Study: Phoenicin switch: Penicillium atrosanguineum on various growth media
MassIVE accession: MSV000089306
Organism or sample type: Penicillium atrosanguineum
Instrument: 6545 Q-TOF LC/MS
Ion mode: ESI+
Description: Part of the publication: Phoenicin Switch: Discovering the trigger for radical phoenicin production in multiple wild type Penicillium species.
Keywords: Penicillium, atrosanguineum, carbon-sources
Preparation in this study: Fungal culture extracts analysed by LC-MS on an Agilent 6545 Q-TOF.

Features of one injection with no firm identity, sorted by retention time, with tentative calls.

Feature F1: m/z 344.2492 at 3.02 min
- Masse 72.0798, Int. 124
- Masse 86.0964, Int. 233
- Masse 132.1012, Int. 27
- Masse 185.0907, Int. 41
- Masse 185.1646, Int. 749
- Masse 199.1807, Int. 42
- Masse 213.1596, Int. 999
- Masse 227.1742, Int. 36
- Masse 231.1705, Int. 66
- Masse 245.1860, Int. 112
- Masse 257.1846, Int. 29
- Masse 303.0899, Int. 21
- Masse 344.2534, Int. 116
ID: Small ions: 86.0964 C5H12N+, 72.0798 C4H10N+. Often a marker: 86.0964 (leucine or isoleucine immonium); isomers are possible. Formula: undetermined. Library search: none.

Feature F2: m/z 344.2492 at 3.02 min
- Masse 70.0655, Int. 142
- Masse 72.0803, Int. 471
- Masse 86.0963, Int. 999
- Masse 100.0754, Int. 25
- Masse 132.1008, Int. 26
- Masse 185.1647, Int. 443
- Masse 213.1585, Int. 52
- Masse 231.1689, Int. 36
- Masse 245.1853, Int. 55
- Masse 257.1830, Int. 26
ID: Small ions: 86.0963 C5H12N+, 72.0803 C4H10N+, 70.0655 C4H8N+. Often a marker: 86.0963 (leucine or isoleucine immonium); isomers are possible. Formula: undetermined. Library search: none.

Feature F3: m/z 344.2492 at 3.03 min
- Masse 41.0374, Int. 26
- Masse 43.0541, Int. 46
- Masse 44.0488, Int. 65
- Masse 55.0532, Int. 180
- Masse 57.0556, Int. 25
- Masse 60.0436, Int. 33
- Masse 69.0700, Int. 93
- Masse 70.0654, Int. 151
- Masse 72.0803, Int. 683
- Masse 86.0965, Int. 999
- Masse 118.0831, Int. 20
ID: Small ions: 86.0965 C5H12N+, 72.0803 C4H10N+, 70.0654 C4H8N+, 69.0700 C5H9+, 55.0532 C4H7+, 44.0488 C2H6N+. Often a marker: 86.0965 (leucine or isoleucine immonium), 70.0654 (proline immonium); isomers are possible. Formula: undetermined. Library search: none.

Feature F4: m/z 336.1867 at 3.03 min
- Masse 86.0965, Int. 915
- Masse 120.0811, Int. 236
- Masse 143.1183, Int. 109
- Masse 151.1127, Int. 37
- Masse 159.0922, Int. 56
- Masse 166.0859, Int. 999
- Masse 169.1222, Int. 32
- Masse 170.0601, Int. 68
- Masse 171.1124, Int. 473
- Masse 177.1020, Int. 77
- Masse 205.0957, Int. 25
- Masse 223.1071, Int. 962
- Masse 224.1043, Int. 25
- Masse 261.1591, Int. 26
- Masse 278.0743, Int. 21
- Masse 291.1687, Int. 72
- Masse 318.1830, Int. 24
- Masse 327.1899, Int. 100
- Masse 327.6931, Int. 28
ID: Small ions: 143.1183 C7H15N2O+, 120.0811 C8H10N+, 86.0965 C5H12N+. Often a marker: 120.0811 (phenylalanine immonium), 86.0965 (leucine or isoleucine immonium); isomers are possible. Formula: undetermined. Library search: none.

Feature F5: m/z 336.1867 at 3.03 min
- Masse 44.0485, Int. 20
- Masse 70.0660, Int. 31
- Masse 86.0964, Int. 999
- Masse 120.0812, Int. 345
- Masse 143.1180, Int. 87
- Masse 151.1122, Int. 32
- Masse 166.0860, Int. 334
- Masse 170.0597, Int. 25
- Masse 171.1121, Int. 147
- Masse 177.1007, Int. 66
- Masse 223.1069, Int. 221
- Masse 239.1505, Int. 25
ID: Small ions: 143.1180 C7H15N2O+, 120.0812 C8H10N+, 86.0964 C5H12N+. Often a marker: 120.0812 (phenylalanine immonium), 86.0964 (leucine or isoleucine immonium); isomers are possible. Ranked ion formulas (unconfirmed): C12H26N5O6+ 0.14. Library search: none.

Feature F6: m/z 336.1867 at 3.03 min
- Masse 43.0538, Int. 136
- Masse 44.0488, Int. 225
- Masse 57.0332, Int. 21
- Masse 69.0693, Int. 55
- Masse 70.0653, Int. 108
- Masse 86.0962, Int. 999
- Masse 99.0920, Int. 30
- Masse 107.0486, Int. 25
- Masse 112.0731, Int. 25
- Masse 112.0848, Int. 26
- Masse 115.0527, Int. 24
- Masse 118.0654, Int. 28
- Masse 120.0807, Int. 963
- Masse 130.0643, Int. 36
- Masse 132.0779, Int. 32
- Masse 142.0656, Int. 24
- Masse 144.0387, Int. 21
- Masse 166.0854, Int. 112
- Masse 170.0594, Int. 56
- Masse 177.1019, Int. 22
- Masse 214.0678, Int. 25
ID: Small ions: 120.0807 C8H10N+, 86.0962 C5H12N+, 70.0653 C4H8N+, 69.0693 C5H9+, 44.0488 C2H6N+, 43.0538 C3H7+. Often a marker: 120.0807 (phenylalanine immonium), 86.0962 (leucine or isoleucine immonium); isomers are possible. Formula: undetermined. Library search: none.

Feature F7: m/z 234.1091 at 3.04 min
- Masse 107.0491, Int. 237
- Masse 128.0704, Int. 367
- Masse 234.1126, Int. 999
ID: Likely formula C13H15NO3 ([M+H]+, ion C13H16NO3+).
Peak formulas, by exact mass: 107.0491: C7H7O+ loss of C6H9NO2; 128.0704: C6H10NO2+ loss of C7H6O; 234.1126: C13H16NO3+ (precursor)

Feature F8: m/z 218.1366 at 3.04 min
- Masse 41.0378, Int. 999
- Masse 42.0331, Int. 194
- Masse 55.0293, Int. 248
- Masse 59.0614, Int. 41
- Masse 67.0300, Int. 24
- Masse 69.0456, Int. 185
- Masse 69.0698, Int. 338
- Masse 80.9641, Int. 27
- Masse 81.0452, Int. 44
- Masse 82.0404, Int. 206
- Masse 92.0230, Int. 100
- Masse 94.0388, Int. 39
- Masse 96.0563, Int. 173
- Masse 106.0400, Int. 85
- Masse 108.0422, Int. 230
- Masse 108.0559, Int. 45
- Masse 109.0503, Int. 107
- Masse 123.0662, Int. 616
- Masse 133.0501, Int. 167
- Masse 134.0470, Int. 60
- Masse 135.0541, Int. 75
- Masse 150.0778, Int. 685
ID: Small ions: 69.0698 C5H9+, 69.0456 C3H5N2+, 55.0293 C2H3N2+, 42.0331 C2H4N+, 41.0378 C3H5+. Formula: undetermined. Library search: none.

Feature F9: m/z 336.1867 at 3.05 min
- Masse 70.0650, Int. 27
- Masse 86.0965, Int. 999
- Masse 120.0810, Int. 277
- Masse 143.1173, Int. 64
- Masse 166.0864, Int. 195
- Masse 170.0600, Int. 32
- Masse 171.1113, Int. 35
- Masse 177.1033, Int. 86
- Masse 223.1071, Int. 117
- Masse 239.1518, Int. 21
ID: Small ions: 120.0810 C8H10N+, 86.0965 C5H12N+. Often a marker: 120.0810 (phenylalanine immonium), 86.0965 (leucine or isoleucine immonium); isomers are possible. Formula: undetermined. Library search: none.

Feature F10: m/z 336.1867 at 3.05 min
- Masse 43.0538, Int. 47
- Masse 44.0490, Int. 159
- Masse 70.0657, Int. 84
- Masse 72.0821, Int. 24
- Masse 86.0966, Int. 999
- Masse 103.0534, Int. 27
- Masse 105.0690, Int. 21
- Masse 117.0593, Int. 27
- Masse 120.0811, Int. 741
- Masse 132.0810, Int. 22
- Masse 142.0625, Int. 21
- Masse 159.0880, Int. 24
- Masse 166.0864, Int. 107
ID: Small ions: 120.0811 C8H10N+, 86.0966 C5H12N+, 70.0657 C4H8N+, 44.0490 C2H6N+. Often a marker: 120.0811 (phenylalanine immonium), 86.0966 (leucine or isoleucine immonium); isomers are possible. Formula: undetermined. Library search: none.

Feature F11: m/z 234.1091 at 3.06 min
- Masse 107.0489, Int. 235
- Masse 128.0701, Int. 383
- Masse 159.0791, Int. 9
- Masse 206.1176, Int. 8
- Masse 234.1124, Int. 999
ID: Likely formula C13H15NO3 ([M+H]+, ion C13H16NO3+).
Peak formulas, by exact mass: 107.0489: C7H7O+ loss of C6H9NO2; 128.0701: C6H10NO2+ loss of C7H6O; 234.1124: C13H16NO3+ (precursor)

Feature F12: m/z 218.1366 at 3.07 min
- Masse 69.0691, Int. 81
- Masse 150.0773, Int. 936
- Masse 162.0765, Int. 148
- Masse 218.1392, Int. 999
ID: Likely formula C11H15N5 ([M+H]+, ion C11H16N5+).
Peak formulas, by exact mass: 69.0691: C5H9+ loss of C6H7N5; 150.0773: C6H8N5+ loss of C5H8; 162.0765: C7H8N5+ loss of C4H8; 218.1392: C11H16N5+ (precursor)

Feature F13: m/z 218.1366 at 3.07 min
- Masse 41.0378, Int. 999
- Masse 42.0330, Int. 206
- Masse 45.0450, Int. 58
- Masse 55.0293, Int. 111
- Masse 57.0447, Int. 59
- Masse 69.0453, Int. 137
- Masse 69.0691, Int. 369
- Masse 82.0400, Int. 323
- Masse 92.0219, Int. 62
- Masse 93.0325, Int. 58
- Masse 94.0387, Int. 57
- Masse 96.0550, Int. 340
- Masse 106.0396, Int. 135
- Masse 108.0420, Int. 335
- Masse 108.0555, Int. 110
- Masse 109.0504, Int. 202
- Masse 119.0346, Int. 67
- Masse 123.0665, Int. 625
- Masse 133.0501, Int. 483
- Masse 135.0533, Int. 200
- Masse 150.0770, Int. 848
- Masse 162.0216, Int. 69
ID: Small ions: 96.0550 C4H6N3+, 69.0691 C5H9+, 69.0453 C3H5N2+, 57.0447 C2H5N2+, 55.0293 C2H3N2+, 42.0330 C2H4N+, 41.0378 C3H5+. Formula: undetermined. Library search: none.

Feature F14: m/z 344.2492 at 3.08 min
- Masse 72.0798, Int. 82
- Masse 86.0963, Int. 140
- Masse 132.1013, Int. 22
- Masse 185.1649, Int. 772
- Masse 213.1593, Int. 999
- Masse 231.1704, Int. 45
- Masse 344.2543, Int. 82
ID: Small ions: 86.0963 C5H12N+, 72.0798 C4H10N+. Formula: undetermined. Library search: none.

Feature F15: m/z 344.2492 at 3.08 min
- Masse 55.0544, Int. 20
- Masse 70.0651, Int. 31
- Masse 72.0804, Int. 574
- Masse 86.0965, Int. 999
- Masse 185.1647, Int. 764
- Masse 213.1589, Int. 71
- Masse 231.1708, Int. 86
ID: Small ions: 86.0965 C5H12N+, 72.0804 C4H10N+. Often a marker: 86.0965 (leucine or isoleucine immonium); isomers are possible. Formula: undetermined. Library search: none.
